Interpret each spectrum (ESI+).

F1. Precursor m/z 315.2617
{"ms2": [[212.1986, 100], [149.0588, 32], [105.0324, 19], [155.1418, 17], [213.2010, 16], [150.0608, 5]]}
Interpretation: The ion is C17H35N2O3+. Much of the strong signal is not assigned to this ion. It comes off at 4.5 min.

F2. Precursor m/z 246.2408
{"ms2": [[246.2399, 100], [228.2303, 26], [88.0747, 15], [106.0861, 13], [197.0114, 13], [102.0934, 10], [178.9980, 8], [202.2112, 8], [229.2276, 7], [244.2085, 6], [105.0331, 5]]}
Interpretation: Formula candidates: C14H32NO2+, score 0.63. The first would be C14H31NO2 as [M+H]+. Assuming C14H32NO2+: fragments: 228.2303 C14H30NO+, 106.0861 C4H12NO2+, 102.0934 C5H12NO+, 88.0747 C4H10NO+. Mass differences fit H2O to 228.2303. It comes off at 4.5 min.

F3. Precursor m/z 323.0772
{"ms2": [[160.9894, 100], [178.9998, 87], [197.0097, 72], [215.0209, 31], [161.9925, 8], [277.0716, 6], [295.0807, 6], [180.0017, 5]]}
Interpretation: Formula candidates: C9H16N4O7P+, score 0.15. It comes off at 4.6 min.

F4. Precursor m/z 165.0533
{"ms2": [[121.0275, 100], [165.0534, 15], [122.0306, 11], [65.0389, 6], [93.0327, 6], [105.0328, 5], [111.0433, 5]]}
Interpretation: Ion formula probably C9H9O3+. A better scan would help confirm this. It comes off at 5.1 min.
Fragment ions: 65.0389 C5H5+ | 93.0327 C6H5O+ | 105.0328 C7H5O+ | 111.0433 C6H7O2+ | 121.0275 C7H5O2+ | 165.0534 precursor

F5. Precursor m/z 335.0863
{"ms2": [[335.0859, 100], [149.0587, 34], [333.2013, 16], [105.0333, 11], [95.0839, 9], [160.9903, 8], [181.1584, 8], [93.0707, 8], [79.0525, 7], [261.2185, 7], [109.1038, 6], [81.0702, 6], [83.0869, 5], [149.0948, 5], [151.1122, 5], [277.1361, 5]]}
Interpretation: Fragments with one fitting formula: 93.0707 C7H9+, 83.0869 C6H11+. It comes off at 5.5 min.

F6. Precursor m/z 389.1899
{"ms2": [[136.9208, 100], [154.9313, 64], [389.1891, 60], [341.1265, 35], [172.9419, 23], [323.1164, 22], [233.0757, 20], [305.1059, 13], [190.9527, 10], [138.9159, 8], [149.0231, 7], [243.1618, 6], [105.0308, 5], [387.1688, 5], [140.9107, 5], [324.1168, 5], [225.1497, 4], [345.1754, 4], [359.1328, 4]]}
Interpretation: Ion formula probably C20H30NaO6+. A better scan would help confirm this. Much of the strong signal is not assigned to this ion. It comes off at 5.8 min.

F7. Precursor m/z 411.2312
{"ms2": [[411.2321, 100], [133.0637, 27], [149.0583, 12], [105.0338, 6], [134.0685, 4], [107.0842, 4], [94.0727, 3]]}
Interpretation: Formula candidates: C24H31N2O4+, score 0.10. It comes off at 6.1 min.

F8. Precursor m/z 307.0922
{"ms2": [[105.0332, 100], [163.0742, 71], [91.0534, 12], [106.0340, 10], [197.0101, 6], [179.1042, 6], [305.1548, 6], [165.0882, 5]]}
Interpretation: Tentatively CC(COC(=O)c1ccccc1)OC(=O)c1ccccc1 (C17H16O4, [M+Na]+). A better scan would help confirm this. It comes off at 6.5 min.
Fragment ions: 105.0332 C7H5O+
Chance of each structure for C17H16O4 [M+Na]+: CC(COC(=O)c1ccccc1)OC(=O)c1ccccc1 0.60 | none of these 0.40

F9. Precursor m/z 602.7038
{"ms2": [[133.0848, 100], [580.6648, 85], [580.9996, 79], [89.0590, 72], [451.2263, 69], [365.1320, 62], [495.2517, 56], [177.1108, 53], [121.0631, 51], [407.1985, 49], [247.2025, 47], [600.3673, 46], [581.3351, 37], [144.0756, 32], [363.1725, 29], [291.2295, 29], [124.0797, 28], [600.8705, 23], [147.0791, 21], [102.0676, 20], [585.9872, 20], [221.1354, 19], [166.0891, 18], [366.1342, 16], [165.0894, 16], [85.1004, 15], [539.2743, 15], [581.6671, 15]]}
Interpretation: Fragments with one fitting formula: 89.0590 C4H9O2+, 85.1004 C6H13+. Possible markers: 89.0590 (polyethylene glycol unit). It comes off at 6.8 min.

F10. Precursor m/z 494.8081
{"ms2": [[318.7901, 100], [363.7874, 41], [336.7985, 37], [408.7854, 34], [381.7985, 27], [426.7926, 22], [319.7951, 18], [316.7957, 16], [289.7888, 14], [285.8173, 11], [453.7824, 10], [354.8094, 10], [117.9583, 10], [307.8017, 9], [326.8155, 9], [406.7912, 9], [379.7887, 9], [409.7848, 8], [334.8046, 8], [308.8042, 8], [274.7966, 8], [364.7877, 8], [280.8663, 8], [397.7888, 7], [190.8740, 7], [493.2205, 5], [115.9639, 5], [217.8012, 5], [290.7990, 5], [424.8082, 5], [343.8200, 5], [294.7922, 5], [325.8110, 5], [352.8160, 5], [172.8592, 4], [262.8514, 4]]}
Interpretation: Likely inorganic or metal-containing ion. It comes off at 11.1 min.

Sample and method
Species: Homo sapiens
Acquired on: maXis
Material: rectal swab
Treatment: before probiotic supplement
Method: C18 RP-UHPLC, positive, Bruker maXis Impact
Clinical group: pregnant
Dataset: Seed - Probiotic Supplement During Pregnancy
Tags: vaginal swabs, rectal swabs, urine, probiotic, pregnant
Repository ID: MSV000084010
